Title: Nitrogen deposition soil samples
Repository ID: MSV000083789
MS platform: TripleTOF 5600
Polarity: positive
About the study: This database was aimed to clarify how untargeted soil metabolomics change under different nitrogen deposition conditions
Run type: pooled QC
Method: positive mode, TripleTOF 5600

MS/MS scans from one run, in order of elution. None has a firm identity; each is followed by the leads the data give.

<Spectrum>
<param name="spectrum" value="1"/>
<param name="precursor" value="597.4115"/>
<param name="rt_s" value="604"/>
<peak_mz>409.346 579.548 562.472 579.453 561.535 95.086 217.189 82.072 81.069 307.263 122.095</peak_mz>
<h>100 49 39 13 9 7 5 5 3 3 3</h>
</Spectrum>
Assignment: Best ion formula, uncertain: C35H58NaO6+. This ion alone may not settle the call.

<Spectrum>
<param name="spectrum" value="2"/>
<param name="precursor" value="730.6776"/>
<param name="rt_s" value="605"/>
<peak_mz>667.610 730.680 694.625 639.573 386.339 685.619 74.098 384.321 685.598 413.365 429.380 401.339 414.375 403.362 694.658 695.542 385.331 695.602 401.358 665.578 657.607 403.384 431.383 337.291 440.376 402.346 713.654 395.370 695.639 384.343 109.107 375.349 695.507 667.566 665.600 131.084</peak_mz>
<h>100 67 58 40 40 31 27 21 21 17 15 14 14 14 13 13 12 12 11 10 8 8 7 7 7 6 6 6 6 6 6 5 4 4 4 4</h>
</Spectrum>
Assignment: Losses from the precursor: 2 H2O to 694.658, C2H7N to 685.619. By mass alone: 74.098 C4H12N+.

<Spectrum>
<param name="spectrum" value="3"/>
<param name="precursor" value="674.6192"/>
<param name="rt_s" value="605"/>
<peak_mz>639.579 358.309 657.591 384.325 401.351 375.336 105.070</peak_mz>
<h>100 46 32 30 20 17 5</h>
<assignment>"C42H75N2O2+ loss of H2O + NH3" "C24H40NO+" "C42H77N2O3+ loss of NH3" "C21H42N3O3+" "C26H45N2O+" "C24H43N2O+" "C8H9+"</assignment>
</Spectrum>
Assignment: Best ion formula, uncertain: C42H80N3O3+. This ion alone may not settle the call. Confidence 0.82.

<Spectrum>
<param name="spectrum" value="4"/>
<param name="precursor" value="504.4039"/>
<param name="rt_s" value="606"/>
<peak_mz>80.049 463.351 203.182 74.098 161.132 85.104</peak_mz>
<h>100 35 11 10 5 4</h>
<assignment>"C5H6N+" "" "" "" "C12H17+" ""</assignment>
</Spectrum>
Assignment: Best ion formula, uncertain: C31H54NO4+. Confidence 0.52.

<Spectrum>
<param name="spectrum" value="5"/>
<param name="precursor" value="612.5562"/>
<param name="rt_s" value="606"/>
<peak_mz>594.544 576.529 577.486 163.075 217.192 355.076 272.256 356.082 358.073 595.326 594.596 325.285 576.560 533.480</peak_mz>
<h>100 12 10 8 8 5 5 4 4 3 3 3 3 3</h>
<assignment>"C37H72NO4+ loss of H2O" "" "" "C10H11O2+" "" "" "" "" "" "" "" "" "" ""</assignment>
</Spectrum>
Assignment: Tentatively the lipid Cer 37:1;O4 (C37H73NO5, [M+H]+). Confidence 0.65.

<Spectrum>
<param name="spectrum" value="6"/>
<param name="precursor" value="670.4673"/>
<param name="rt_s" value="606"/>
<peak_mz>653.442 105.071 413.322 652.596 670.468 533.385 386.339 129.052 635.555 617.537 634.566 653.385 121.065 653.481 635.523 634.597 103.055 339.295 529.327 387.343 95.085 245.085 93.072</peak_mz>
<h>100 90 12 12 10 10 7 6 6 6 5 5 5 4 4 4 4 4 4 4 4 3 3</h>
<assignment>"C40H61O7+ loss of NH3" "C8H9+" "" "" "precursor" "C32H53O6+" "" "" "" "" "" "" "C8H9O+" "" "" "" "" "" "" "" "" "" ""</assignment>
</Spectrum>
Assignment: [M+NH4]+ of C40H60O7; a weak lead is CCCCCCCCCCCCCCCCCC(=O)OCC(O)C1OC(c2ccc(C)cc2)OC2COC(c3ccc(C)cc3)OC21 or something close to it. This scan alone may not settle the call. Confidence 0.54.
Chance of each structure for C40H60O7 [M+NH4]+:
CCCCCCCCCCCCCCCCCC(=O)OCC(O)C1OC(c2ccc(C)cc2)OC2COC(c3ccc(C)cc3)OC21 54%
something else 46%

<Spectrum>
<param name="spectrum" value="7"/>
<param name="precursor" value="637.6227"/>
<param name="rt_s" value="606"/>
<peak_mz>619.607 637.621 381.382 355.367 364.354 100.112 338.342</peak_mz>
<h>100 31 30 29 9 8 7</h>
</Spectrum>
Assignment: The ion is C40H81N2O3+.

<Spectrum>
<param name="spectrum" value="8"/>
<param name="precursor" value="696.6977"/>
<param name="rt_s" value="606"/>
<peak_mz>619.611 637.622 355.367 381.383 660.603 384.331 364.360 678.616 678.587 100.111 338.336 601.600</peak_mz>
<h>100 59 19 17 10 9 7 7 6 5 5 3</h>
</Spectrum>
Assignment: Reads as inorganic or metal-containing ion. Confidence 0.80.

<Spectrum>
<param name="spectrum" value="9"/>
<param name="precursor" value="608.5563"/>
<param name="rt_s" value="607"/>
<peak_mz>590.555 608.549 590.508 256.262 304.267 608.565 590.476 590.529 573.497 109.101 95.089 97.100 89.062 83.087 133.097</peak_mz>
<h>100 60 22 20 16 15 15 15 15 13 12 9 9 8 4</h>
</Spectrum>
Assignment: By mass alone: 109.101 C8H13+, 97.100 C7H13+.

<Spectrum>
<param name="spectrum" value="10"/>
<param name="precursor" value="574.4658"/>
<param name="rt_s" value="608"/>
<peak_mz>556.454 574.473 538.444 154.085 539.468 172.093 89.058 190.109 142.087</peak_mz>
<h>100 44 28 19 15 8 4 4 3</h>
<assignment>"C32H62NO6+ loss of H2O" "precursor" "C32H60NO5+ loss of 2 H2O" "" "" "" "" "" ""</assignment>
</Spectrum>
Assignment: C32H64NO7+; most likely C32H63NO7 as [M+H]+. No structure assigned. Confidence 0.77.

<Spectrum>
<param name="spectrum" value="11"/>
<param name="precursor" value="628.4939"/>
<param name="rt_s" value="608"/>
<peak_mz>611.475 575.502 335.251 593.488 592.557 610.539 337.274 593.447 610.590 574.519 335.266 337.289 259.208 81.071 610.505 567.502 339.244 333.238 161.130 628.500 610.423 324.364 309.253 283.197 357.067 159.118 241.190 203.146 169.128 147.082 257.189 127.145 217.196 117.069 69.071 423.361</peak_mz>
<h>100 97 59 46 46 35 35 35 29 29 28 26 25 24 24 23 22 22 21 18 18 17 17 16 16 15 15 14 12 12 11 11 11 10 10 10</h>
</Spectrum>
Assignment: Best ion formula, uncertain: C39H66NO5+.

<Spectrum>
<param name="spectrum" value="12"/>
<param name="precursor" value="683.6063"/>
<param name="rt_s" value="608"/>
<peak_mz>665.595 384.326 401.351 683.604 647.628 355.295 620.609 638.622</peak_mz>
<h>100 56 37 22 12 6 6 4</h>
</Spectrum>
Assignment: Candidate ion formulas, none certain: C44H79N2O3+ 0.32. Losses from the precursor: H2O to 665.595, HCl to 647.628.

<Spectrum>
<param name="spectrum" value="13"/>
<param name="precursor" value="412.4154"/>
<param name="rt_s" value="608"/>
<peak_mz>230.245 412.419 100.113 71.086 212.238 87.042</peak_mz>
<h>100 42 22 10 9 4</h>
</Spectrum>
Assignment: By mass alone: 100.113 C6H14N+, 71.086 C5H11+.

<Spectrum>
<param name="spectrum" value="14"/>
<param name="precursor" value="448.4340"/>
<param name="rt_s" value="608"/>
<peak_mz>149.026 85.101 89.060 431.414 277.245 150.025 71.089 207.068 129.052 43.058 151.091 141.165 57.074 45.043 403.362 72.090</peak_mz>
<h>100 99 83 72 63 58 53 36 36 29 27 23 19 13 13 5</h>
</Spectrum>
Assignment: Best ion formula, uncertain: C26H58NO4+. This scan alone may not settle the call.

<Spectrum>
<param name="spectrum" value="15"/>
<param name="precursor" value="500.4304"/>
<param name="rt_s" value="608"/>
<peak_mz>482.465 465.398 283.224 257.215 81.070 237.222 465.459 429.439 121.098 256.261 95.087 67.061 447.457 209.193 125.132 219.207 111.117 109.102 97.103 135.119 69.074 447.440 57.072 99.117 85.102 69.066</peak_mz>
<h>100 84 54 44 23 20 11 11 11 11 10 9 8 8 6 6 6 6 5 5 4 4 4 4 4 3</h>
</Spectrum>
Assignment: The ion is C29H58NO5+. This scan alone may not settle the call.

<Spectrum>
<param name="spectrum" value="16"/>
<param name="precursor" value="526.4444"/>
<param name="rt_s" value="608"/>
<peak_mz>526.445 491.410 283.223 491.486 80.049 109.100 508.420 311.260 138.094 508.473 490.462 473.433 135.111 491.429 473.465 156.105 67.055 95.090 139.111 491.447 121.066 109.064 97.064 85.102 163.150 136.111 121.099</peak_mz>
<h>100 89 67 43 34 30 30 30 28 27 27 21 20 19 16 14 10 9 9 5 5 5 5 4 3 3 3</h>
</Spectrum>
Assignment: Best ion formula, uncertain: C31H60NO5+.
